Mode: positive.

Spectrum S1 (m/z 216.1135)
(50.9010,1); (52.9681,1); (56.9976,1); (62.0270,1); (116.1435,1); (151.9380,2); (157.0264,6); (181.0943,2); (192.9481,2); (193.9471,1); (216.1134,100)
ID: Formula: undetermined. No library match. Elutes at 82 s.

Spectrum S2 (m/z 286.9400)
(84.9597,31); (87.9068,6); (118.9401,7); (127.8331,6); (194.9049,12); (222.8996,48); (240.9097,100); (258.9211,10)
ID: Reads as inorganic or metal-containing ion. Elutes at 18 s.

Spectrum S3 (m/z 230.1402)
(66.0341,1); (107.0605,3) (C6H7N2+); (125.0717,1); (146.0726,1); (147.0667,1); (147.0919,2) (C9H11N2+ loss of C3H5N3); (148.0869,29) (C8H10N3+ loss of C4H6N2); (149.0714,3); (160.0873,1) (C9H10N3+ loss of C3H6N2); (172.0748,1); (172.0879,2); (173.0719,1); (186.1023,1); (187.0985,1); (188.0810,2); (188.0948,4); (188.1194,2); (189.0780,3); (189.1149,6); (190.0979,1); (202.0964,1); (202.1348,1); (214.0969,1); (230.1408,100) (C12H16N5+ precursor)
ID: Likely formula C12H15N5 ([M+H]+, ion C12H16N5+). Likely class: Diazines. A better scan would help confirm this. Elutes at 703 s.
Structure candidates for C12H15N5 [M+H]+, most likely first: Cc1cc(Nc2cc(C)nc(C)n2)nc(C)n1 (0.17) | Cc1cc(Nc2nc(C)cc(C)n2)nc(C)n1 (in silico) (0.05) | Cc1cc(C)nc(Nc2nc(C)cc(C)n2)n1 (0.04) | Cc1cc(C)nc(Cc2nc(C)nc(C)n2)n1 (0.03) | something else (0.71)

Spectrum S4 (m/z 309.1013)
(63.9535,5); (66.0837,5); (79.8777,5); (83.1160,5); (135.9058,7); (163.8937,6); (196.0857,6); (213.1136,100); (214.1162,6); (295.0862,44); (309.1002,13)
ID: Tentative formulas, best first: C13H17N4O3S+ (46% of fragment height). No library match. Elutes at 91 s.

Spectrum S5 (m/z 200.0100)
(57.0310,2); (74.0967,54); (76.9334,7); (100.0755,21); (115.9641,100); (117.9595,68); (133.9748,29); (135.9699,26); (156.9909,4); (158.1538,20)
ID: Reads as inorganic or metal-containing ion. Elutes at 585 s.

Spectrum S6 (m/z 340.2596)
(80.9482,9); (96.0808,28) (C6H10N+); (113.1076,7) (C6H13N2+); (114.0913,42) (C6H12NO+); (143.9213,6); (152.1004,6); (170.0379,6); (209.1648,59) (C12H21N2O+); (226.1917,7) (C12H24N3O+); (227.1747,24) (C12H23N2O2+); (321.1320,6); (322.2487,93) (C18H32N3O2+ loss of H2O); (323.2518,11); (340.2602,100) (C18H34N3O3+ precursor)
ID: Likely O=C1CCCCCNC(=O)CCCCCNC(=O)CCCCCN1 (C18H33N3O3, [M+H]+). Likely class: Lactams. Elutes at 146 s.
Structure candidates for C18H33N3O3 [M+H]+, most likely first: O=C1CCCCCNC(=O)CCCCCNC(=O)CCCCCN1 (0.74) | something else (0.26)

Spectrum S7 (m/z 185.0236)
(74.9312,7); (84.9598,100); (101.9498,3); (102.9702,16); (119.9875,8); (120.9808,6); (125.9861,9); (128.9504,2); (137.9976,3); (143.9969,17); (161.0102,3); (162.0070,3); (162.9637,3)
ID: Reads as calcium adduct ion (CaC5H9N2O3+). Elutes at 17 s.

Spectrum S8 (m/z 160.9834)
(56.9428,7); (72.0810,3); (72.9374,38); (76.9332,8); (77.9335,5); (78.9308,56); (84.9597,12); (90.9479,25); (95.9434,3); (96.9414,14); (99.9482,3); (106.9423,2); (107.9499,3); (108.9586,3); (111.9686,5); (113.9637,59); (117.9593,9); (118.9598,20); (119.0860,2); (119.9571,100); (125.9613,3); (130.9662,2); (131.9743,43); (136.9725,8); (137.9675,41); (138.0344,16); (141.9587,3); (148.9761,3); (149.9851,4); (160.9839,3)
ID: Reads as inorganic or metal-containing ion. Elutes at 727 s.

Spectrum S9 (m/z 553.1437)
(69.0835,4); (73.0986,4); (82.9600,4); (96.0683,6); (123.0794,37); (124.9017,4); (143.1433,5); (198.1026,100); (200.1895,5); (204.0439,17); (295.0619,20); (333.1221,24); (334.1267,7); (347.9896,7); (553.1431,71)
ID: Formula: undetermined. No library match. Elutes at 225 s.

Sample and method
Source given for the study: C57BL/6N
Mass spectrometer: Q Exactive
Material: drinking water
Latitude and longitude as deposited: 42.06 N, 87.67 W
Extract: methanol-water (1:1)
Method: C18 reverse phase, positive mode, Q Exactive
Time: surgery
Data set: ONR Primary - Stool
